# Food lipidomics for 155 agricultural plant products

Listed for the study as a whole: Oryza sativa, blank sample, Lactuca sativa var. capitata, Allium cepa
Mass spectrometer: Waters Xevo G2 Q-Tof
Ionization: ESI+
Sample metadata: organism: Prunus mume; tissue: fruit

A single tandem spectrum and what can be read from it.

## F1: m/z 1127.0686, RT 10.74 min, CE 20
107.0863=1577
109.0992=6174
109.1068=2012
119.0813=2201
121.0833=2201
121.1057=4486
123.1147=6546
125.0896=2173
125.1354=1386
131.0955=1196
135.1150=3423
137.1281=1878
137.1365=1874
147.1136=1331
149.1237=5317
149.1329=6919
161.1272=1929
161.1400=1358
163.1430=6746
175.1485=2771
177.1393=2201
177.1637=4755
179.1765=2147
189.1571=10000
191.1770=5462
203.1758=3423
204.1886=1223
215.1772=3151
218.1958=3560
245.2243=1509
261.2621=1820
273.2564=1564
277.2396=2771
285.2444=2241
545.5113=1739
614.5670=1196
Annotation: Low-mass fragments fit 161.1400 C6H17N4O+, 149.1329 C11H17+, 119.0813 C4H11N2O2+, 107.0863 C8H11+.
